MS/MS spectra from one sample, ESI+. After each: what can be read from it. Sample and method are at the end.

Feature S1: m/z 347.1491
[121.1015,27] (C9H13+)
[213.0913,33] (C14H13O2+)
[227.1070,40] (C15H15O2+)
[255.1018,27] (C16H15O3+)
[269.1544,32] (C18H21O2+)
[273.1131,39] (C16H17O4+)
[287.1286,100] (C17H19O4+)
[287.1644,30]
[329.1754,33]
[347.1486,47] (C19H23O6+ (precursor))
Best ion formula, uncertain: C19H23O6+. (p = 0.75). Retention 8.8 min.

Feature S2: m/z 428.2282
[241.1228,58]
[259.1323,55]
[273.1492,65]
[301.1440,97] (C18H21O4+)
[319.1547,68] (C18H23O5+)
[333.1702,78] (C19H25O5+)
[347.1494,69] (C19H23O6+)
[361.1650,79] (C20H25O6+)
[379.1788,100]
[393.1920,59] (C21H29O7+)
C21H34NO8+; most likely C21H30O8 as [M+NH4]+. No structure assigned. (p = 0.98). Retention 8.9 min.

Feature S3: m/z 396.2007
[222.0735,37]
[249.1465,59]
[277.1433,37]
[301.1449,37] (C18H21O4+)
[319.1555,38] (C18H23O5+)
[347.1499,44] (C19H23O6+)
[361.2030,43]
[364.1756,43] (C19H26NO6+)
[379.1721,36]
[396.2010,100] (C20H30NO7+ (precursor))
Ion formula C20H30NO7+; adduct and structure open. A better scan would help confirm this. (p = 0.93). Retention 8.8 min.

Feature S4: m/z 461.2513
[95.0862,9] (C7H11+)
[105.0705,7] (C8H9+)
[107.0860,7] (C8H11+)
[121.1015,8] (C9H13+)
[157.1013,7] (C12H13+)
[159.1172,7] (C12H15+)
[161.0965,7] (C11H13O+)
[429.1896,7]
[443.2532,20]
[461.2510,100] (C24H38NaO7+ (precursor))
Best ion formula, uncertain: C24H38NaO7+. (p = 0.57). Retention 8.8 min.

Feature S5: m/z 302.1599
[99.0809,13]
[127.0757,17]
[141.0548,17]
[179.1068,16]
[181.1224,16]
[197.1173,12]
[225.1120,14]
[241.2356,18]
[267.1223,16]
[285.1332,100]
C14H24NO6+; most likely C14H20O6 as [M+NH4]+. No structure assigned. Retention 8.9 min.

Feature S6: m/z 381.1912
[215.1069,45] (C14H15O2+)
[229.1228,65] (C15H17O2+)
[243.1011,46]
[257.1176,67]
[271.1334,51] (C17H19O3+)
[275.1277,100]
[289.1441,62] (C17H21O4+)
[303.1601,57] (C18H23O4+)
[317.1388,59] (C18H21O5+)
[349.1648,54] (C19H25O6+)
C20H29O7+; most likely C20H28O7 as [M+H]+. No structure assigned. (p = 0.92). Retention 8.9 min.

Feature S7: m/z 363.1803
[225.1281,56] (C16H17O+)
[243.1378,61]
[257.1536,54] (C17H21O2+)
[271.1333,55] (C17H19O3+)
[285.1491,92] (C18H21O3+)
[303.1596,64] (C18H23O4+)
[313.1441,48] (C19H21O4+)
[331.1550,59] (C19H23O5+)
[345.1701,49] (C20H25O5+)
[363.1803,100] (C20H27O6+ (precursor))
C20H27O6+; most likely C20H26O6 as [M+H]+. No structure assigned. (p = 0.89). Retention 8.8 min.

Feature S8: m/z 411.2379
[83.0499,6] (C5H7O+)
[125.0601,18] (C7H9O2+)
[149.0600,7] (C9H9O2+)
[157.1013,6] (C12H13+)
[163.1119,30] (C11H15O+)
[181.1225,100] (C11H17O2+)
[241.1232,6]
[245.1169,7]
[329.1747,10]
[361.2010,10] (C21H29O5+)
C22H35O7+; most likely C22H34O7 as [M+H]+. No structure assigned. (p = 0.89). Retention 8.8 min.

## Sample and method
Source given for the study: environmental samples
Instrument: Q Exactive
Preparation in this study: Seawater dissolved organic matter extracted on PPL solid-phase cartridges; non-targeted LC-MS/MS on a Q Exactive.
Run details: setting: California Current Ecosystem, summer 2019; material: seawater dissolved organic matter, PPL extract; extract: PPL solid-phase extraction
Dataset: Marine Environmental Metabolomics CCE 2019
